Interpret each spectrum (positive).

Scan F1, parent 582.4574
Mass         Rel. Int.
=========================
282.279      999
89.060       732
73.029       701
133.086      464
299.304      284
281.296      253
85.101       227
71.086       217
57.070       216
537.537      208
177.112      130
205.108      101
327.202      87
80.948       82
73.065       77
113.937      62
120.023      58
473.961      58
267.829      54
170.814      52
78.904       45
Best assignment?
Ion formula probably C30H64NO9+. (p = 0.56). RT 352 s.
Peak formulas, by exact mass: 57.070 C4H9+; 71.086 C5H11+; 73.029 C3H5O2+; 73.065 C4H9O+; 85.101 C6H13+; 89.060 C4H9O2+; 133.086 C6H13O3+; 177.112 C8H17O4+; 205.108 C9H17O5+; 282.279 C18H36NO+; 327.202 C14H31O8+

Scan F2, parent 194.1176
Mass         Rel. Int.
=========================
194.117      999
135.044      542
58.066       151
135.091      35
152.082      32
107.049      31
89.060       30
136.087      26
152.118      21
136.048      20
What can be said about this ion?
C11H16NO2+; most likely C11H16NO2 as [M]+. No structure assigned. (p = 0.86). RT 352 s.
Peak formulas, by exact mass: 58.066 C3H8N+; 107.049 C7H7O+; 135.044 C8H7O2+; 194.117 C11H16NO2+ (precursor)
Structure candidates for C11H16NO2 [M]+, most likely first: (4-carboxyphenyl)methyl-trimethylazanium, C[N+](C)(C)Cc1ccc(C(=O)O)cc1 0.57; (3-carboxyphenyl)methyl-trimethylazanium, C[N+](C)(C)Cc1cccc(C(=O)O)c1 0.06; other 0.37

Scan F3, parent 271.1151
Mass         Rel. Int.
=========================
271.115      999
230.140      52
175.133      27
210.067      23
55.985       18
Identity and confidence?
Likely inorganic or metal-containing ion. A better scan would help confirm this. (p = 0.78). RT 353 s.

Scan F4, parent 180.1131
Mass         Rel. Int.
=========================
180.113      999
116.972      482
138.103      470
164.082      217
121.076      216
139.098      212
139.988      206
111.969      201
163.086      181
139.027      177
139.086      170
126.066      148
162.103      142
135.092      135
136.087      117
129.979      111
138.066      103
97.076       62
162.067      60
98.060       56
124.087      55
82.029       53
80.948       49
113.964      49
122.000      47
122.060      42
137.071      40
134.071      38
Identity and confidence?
Ion formula probably C9H14N3O+. A better scan would help confirm this. (p = 0.79). RT 353 s.
Peak formulas, by exact mass: 82.029 C4H4NO+; 97.076 C5H9N2+; 98.060 C5H8NO+; 121.076 C7H9N2+; 122.060 C7H8NO+; 124.087 C6H10N3+; 126.066 C5H8N3O+; 134.071 C7H8N3+; 135.092 C8H11N2+; 136.087 C7H10N3+; 137.071 C7H9N2O+; 138.066 C6H8N3O+; 138.103 C7H12N3+; 139.086 C7H11N2O+; 162.103 C9H12N3+; 163.086 C9H11N2O+; 164.082 C8H10N3O+; 180.113 C9H14N3O+ (precursor)

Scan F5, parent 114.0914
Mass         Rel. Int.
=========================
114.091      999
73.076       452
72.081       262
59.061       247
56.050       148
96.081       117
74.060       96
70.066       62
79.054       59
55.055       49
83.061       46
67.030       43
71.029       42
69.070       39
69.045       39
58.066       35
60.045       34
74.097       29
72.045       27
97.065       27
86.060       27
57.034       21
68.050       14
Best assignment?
C6H12NO+; most likely C6H11NO as [M+H]+. No structure assigned. (p = 0.77). RT 353 s.
Peak formulas, by exact mass: 55.055 C4H7+; 56.050 C3H6N+; 57.034 C3H5O+; 58.066 C3H8N+; 60.045 C2H6NO+; 69.070 C5H9+; 70.066 C4H8N+; 72.045 C3H6NO+; 72.081 C4H10N+; 74.060 C3H8NO+; 79.054 C6H7+; 86.060 C4H8NO+; 96.081 C6H10N+; 97.065 C6H9O+; 114.091 C6H12NO+ (precursor)
Structure candidates for C6H11NO [M+H]+, most likely first: Caprolactam, OC1=NCCCCC1 0.22; 3-iminohexan-2-one, CCCC(=N)C(C)=O 0.07; 4-iminohexan-2-one, CCC(=N)CC(C)=O 0.04; other 0.67

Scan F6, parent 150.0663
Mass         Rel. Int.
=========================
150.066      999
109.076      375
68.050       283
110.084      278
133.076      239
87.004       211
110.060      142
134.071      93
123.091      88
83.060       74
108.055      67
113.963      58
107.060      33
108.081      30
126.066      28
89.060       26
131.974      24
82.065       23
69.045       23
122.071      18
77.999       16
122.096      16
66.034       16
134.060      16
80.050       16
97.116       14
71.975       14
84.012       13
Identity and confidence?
Ion formula probably C7H8N3O+. RT 354 s.

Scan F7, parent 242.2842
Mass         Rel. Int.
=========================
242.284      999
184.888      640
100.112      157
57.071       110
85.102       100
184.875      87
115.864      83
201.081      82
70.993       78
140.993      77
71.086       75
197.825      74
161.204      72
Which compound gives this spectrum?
Composition C16H36N+; not identified further. RT 355 s.

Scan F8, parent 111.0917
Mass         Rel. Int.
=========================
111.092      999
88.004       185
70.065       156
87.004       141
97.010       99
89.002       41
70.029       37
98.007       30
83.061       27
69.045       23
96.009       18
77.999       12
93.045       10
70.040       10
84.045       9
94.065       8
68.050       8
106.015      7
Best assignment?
Composition C6H11N2+; not identified further. A better scan would help confirm this. RT 356 s.

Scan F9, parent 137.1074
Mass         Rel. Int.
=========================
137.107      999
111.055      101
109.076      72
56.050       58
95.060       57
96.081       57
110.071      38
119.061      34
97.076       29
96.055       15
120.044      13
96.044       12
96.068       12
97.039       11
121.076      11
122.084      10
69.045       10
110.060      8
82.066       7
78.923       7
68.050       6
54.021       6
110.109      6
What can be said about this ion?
Composition C8H13N2+; not identified further. (p = 1.00). RT 357 s.
Peak formulas, by exact mass: 56.050 C3H6N+; 68.050 C4H6N+; 69.045 C3H5N2+; 82.066 C5H8N+; 95.060 C5H7N2+; 96.081 C6H10N+; 97.076 C5H9N2+; 109.076 C6H9N2+; 121.076 C7H9N2+; 122.084 C7H10N2+•; 137.107 C8H13N2+ (precursor)

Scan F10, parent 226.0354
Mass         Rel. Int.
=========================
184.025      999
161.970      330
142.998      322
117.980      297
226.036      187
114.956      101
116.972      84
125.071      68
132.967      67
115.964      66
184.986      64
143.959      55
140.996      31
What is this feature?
Likely inorganic or metal-containing ion. A better scan would help confirm this. (p = 0.78). RT 358 s.

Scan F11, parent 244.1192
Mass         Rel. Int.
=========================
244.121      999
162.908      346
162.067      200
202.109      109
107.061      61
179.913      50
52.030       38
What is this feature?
Mass differences fit C2H2O to 202.109. Small ions: 107.061 C6H7N2+. No confident formula. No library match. RT 360 s.

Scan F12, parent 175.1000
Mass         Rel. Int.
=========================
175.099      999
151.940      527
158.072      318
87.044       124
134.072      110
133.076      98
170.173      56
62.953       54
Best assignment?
No confident formula. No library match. RT 360 s.

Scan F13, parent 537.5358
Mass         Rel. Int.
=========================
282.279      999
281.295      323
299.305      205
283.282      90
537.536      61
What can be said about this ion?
Tentatively N-[2-(hexadecanoylamino)ethyl]hexadecanamide, CCCCCCCCCCCCCCCC(=O)NCCNC(=O)CCCCCCCCCCCCCCC or a related isomer (C34H68N2O2, [M+H]+). Likely class: Fatty Acyls. (p = 0.68). RT 361 s.
Peak formulas, by exact mass: 281.295 C18H37N2+; 282.279 C18H36NO+; 299.305 C18H39N2O+; 537.536 C34H69N2O2+ (precursor)
Structure candidates for C34H68N2O2 [M+H]+, most likely first: N-[2-(hexadecanoylamino)ethyl]hexadecanamide, CCCCCCCCCCCCCCCC(=O)NCCNC(=O)CCCCCCCCCCCCCCC 0.68; other 0.32

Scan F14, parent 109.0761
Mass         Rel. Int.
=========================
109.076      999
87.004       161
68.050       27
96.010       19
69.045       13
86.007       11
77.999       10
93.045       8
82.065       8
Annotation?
C6H9N2+; most likely C6H8N2 as [M+H]+. No structure assigned. RT 362 s.

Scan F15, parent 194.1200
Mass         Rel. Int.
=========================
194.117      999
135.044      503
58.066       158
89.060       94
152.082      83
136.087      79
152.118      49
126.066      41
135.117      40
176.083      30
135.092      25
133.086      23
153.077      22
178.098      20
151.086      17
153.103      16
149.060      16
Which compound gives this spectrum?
C11H16NO2+; most likely C11H15NO2 as [M+H]+. No structure assigned. (p = 0.87). RT 363 s.
Peak formulas, by exact mass: 58.066 C3H8N+; 135.044 C8H7O2+; 135.117 C10H15+; 194.117 C11H16NO2+ (precursor)

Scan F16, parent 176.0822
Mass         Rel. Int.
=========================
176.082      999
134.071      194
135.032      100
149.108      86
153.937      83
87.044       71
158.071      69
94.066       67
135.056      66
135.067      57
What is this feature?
Ion formula probably C9H10N3O+. RT 364 s.

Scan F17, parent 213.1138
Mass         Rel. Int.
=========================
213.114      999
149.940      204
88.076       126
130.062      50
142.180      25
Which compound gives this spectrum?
Likely inorganic or metal-containing ion. A better scan would help confirm this. (p = 0.78). RT 367 s.

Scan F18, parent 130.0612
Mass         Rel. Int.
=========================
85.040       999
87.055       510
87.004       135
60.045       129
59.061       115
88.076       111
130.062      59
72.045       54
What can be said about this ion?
C4H8N3O2+; most likely C4H7N3O2 as [M+H]+. No structure assigned. (p = 0.85). RT 369 s.
Peak formulas, by exact mass: 59.061 C2H7N2+; 60.045 C2H6NO+; 72.045 C3H6NO+; 85.040 C3H5N2O+; 87.055 C3H7N2O+; 130.062 C4H8N3O2+ (precursor)

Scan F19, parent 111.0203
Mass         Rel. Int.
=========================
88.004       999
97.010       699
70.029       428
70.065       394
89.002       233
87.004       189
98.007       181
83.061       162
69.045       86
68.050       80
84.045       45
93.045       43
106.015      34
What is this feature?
No confident formula. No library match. RT 369 s.

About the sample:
Acquired on: Q Exactive
Run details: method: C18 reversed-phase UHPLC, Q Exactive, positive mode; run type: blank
Study: EMP 500 Metabolomics
MassIVE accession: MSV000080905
